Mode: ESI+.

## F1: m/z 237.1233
MAJOR | 120.0815 [C8H10N+]
MODERATE | 121.0885 [C8H11N+•],151.0782,166.0875 [C9H12NO2+ loss of C3H5NO]
MINOR | 95.0924,103.0571,120.0507,123.0784,149.0594 [C9H9O2+ loss of C3H8N2O],164.0742,167.0830,175.1130,187.0765,210.1139 [C11H16NO3+ loss of HCN]
Likely formula C12H16N2O3 ([M+H]+, ion C12H17N2O3+). Class: Carboxylic acids and derivatives. Elutes at 3.2 min.
Possible structures for C12H16N2O3 [M+H]+ (probability): beta-Ala-Phe, NCCC(=O)NC(Cc1ccccc1)C(=O)O, p=0.21; Ala-phe, CC(N)C(=O)NC(Cc1ccccc1)C(=O)O, p=0.06; 2-(ethylcarbamoylamino)-3-phenylpropanoic acid, CCNC(=O)NC(Cc1ccccc1)C(=O)O, p=0.05; not listed, p=0.68

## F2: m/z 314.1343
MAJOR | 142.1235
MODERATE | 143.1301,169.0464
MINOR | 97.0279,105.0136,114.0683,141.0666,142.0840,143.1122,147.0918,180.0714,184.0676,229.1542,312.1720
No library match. Ranked ion formulas (unconfirmed): C13H20N3O6+ 0.09. Small ions: 142.1235 C8H16NO+. Elutes at 1.3 min.

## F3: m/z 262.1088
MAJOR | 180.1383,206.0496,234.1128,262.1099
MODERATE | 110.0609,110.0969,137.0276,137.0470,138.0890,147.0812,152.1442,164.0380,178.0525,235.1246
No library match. Formula: undetermined. Small ions: 110.0969 C7H12N+, 110.0609 C6H8NO+. Elutes at 3.1 min.

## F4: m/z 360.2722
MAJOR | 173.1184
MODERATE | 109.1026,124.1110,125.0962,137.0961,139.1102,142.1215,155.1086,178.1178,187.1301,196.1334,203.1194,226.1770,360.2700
Tentative composition C19H38NO5+. This scan alone may not settle the call. Elutes at 4.4 min.

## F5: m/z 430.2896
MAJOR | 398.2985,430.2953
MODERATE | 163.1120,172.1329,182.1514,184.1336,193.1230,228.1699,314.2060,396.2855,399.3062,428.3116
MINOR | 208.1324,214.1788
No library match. Formula: undetermined. Elutes at 4.7 min.

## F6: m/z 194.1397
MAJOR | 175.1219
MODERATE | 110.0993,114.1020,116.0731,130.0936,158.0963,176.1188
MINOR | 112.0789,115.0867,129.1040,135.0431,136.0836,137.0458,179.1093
Tentative composition C9H16N5+. The call may need more than this one scan. Some main peaks are unassigned, so the spectrum may be mixed. Elutes at 3.9 min.

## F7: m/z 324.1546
MAJOR | 120.0819 [C8H10N+],153.0407,166.0873 [C9H12NO2+]
MODERATE | 110.0325,131.0842,137.0455 [C4H9O5+],154.0253 [C5H4N3O3+],207.1105,253.1198 [C12H17N2O4+ loss of C3H5NO]
MINOR | 113.0707 [C5H9N2O+],136.0160,167.0905,172.0770 [C11H10NO+],217.0811 [C8H13N2O5+]
Tentative composition C15H22N3O5+. Elutes at 3.2 min.
Possible structures for C15H21N3O5 [M+H]+ (probability): Ala-Ser-Phe, CC(N)C(=O)NC(CO)C(=O)NC(Cc1ccccc1)C(=O)O, p=0.23; Ser-Ala-Phe, CC(NC(=O)C(N)CO)C(=O)NC(Cc1ccccc1)C(=O)O, p=0.08; Gly-Thr-Phe, CC(O)C(NC(=O)CN)C(=O)NC(Cc1ccccc1)C(=O)O, p=0.06; Phe-Ser-Ala, CC(NC(=O)C(CO)NC(=O)C(N)Cc1ccccc1)C(=O)O, p=0.04; Ser-Phe-Ala, CC(NC(=O)C(Cc1ccccc1)NC(=O)C(N)CO)C(=O)O, p=0.03; not listed, p=0.56

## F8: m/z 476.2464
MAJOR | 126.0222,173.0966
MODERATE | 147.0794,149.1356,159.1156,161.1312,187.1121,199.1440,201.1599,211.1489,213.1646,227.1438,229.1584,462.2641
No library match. Formula: undetermined. Elutes at 4.0 min.

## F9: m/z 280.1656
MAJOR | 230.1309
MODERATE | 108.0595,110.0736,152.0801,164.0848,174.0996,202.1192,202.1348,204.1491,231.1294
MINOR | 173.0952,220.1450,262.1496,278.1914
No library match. Formula: undetermined. Losses from the precursor: C6H6 to 202.1192. Elutes at 4.9 min.

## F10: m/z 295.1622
MAJOR | 137.0470 [C7H7NO2+•]
MODERATE | 120.0810 [C8H10N+],136.0769 [C8H10NO+],138.0490,165.0578,177.0415
MINOR | 121.0647 [C8H9O+],123.0472,166.0855 [C9H12NO2+],182.0840,195.0541,220.1124,233.1074,276.1511
Tentative composition C13H24N2NaO4+. The call may need more than this one scan. Elutes at 3.2 min.

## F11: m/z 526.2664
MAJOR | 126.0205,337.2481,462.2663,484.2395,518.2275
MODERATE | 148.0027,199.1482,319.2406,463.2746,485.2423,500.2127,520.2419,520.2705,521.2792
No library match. Formula: undetermined. Elutes at 3.7 min.

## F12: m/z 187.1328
MAJOR | 109.1017 [C8H13+ loss of C2H6O3]
MODERATE | 95.0869,107.0880,111.0851
MINOR | 106.9974,111.9819,115.0508,117.0777,119.0662,130.0690,131.0596,137.0943,143.0879,145.0885
Tentative composition C10H19O3+. Elutes at 5.0 min.

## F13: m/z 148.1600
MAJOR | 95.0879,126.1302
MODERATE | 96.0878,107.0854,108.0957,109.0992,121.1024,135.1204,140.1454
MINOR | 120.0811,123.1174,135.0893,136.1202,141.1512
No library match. Formula: undetermined. Elutes at 3.9 min.

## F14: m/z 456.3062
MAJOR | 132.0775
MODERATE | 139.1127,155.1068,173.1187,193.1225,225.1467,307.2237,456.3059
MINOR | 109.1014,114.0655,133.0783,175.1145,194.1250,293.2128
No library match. Formula: undetermined. Small ions: 139.1127 C9H15O+, 109.1014 C8H13+. Elutes at 4.5 min.

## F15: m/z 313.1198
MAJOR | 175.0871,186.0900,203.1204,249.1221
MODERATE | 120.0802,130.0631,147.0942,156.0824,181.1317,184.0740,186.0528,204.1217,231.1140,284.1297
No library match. Ranked ion formulas (unconfirmed): C14H21N2O4S+ 0.48. Elutes at 3.1 min.

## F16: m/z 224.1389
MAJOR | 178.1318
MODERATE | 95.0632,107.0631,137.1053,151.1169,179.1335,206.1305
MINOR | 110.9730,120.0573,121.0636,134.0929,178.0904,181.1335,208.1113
Ion formula C11H18N3O2+; adduct and structure open. Elutes at 3.8 min.

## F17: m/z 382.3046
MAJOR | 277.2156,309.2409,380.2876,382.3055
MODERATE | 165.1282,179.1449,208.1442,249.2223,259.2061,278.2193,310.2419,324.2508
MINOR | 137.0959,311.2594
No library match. Formula: undetermined. Small ions: 165.1282 C11H17O+. Elutes at 5.1 min.

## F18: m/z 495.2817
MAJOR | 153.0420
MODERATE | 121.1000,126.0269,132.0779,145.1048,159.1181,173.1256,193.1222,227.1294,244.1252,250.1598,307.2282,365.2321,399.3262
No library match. Formula: undetermined. Small ions: 159.1181 C12H15+. Elutes at 4.8 min.

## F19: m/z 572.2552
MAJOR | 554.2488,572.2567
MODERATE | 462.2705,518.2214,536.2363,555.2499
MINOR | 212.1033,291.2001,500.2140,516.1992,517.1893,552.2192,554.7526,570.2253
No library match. Formula: undetermined. Losses from the precursor: H2O to 554.2488, 2 H2O to 536.2363. Elutes at 3.7 min.

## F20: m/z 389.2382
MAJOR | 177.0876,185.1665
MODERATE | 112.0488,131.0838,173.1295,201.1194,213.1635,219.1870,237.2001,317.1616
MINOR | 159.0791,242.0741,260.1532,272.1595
Tentative composition C17H33N4O6+. Elutes at 3.0 min.

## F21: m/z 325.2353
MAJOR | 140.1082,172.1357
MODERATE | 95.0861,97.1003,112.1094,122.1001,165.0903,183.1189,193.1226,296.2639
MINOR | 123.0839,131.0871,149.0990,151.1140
Tentative composition C19H33O4+. The call may need more than this one scan. Some main peaks are unassigned, so the spectrum may be mixed. Elutes at 4.9 min.

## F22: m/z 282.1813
MAJOR | 250.1548 [C13H20N3O2+ loss of CH4O]
MODERATE | 126.0673,138.0672 [C6H8N3O+],139.0747 [C8H11O2+],180.1392 [C11H18NO+],222.1598 [C12H20N3O+ loss of C2H4O2],251.1592
MINOR | 140.0774,152.0835,152.1437 [C10H18N+],177.0931,194.1166 [C11H16NO2+ loss of C3H8N2O],208.1342 [C12H18NO2+ loss of C2H6N2O],282.1789 [C14H24N3O3+ (precursor)]
Likely formula C14H23N3O3 ([M+H]+, ion C14H24N3O3+). Elutes at 4.2 min.

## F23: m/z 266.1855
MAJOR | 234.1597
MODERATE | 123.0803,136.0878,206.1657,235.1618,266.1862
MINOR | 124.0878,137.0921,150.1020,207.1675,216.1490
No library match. Ranked ion formulas (unconfirmed): C14H24N3O2+ 0.69. The first would be C14H23N3O2 as [M+H]+. Assuming C14H24N3O2+: fragments: 234.1597 C13H20N3O+, 206.1657 C12H20N3+, 136.0878 C7H10N3+, 124.0878 C6H10N3+, 123.0803 C8H11O+. Losses from the precursor: CH4O to 234.1597, C2H4O2 to 206.1657. Elutes at 4.3 min.

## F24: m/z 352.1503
MAJOR | 180.1387 [C11H18NO+]
MODERATE | 178.1236 [C11H16NO+],181.1433
MINOR | 110.0637,135.0686,138.0919 [C8H12NO+],152.1447,153.0439,175.0923,184.0795,201.1304,239.1405 [C15H20NaO+],252.1630,352.1505 [C19H23NNaO4+ (precursor)]
Tentative composition C19H23NNaO4+. Elutes at 3.0 min.

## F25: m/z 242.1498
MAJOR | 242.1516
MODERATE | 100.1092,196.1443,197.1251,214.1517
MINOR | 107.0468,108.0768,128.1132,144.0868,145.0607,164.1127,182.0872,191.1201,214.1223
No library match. Formula: undetermined. Losses from the precursor: CH2O2 to 196.1443. Small ions: 145.0607 C5H9N2O3+. Elutes at 2.5 min.

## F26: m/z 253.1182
MAJOR | 120.0820 [C8H10N+]
MODERATE | 120.0570 [C8H8O+•],162.0822
MINOR | 97.0785,103.0580,105.0697 [C8H9+],131.0420,131.0892,133.0327,140.0795,159.0821,161.0941,163.0378,195.1178
Tentative composition C12H17N2O4+. Elutes at 3.1 min.
Possible structures for C12H16N2O4 [M+H]+ (probability): H-Phe-Ser-OH, NC(Cc1ccccc1)C(=O)NC(CO)C(=O)O, p=0.15; not listed, p=0.85

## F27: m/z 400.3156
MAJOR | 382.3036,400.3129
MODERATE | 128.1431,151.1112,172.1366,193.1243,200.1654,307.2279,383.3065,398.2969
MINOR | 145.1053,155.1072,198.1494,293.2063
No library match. Formula: undetermined. Small ions: 155.1072 C9H15O2+, 128.1431 C8H18N+. Elutes at 4.9 min.

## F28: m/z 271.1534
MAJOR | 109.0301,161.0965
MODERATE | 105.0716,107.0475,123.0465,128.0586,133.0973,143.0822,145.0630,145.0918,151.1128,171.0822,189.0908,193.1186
Likely formula C14H22O5 ([M+H]+, ion C14H23O5+). Some main peaks are unassigned, so the spectrum may be mixed. Elutes at 5.1 min.

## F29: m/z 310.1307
MAJOR | 137.0473 [C7H7NO2+•]
MODERATE | 126.0230 [C2H8NO3S+],260.0919
MINOR | 107.0519,108.0145,110.0386,125.0984,136.0773,138.0477,149.0254,153.0450,153.0867,196.1387,232.0954
Likely formula C12H23NO6S ([M+H]+, ion C12H24NO6S+). This scan alone may not settle the call. Elutes at 3.2 min.
Possible structures for C12H23NO6S [M+H]+ (probability): O=C(O)CCCCCCCCC(=O)NCCS(=O)(=O)O (in silico), p=0.14; not listed, p=0.86

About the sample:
Source given for the study: animalia
MS platform: maXis
Preparation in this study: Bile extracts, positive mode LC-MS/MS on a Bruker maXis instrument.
Method: positive mode LC-MS/MS, maXis
Material: bile
Study: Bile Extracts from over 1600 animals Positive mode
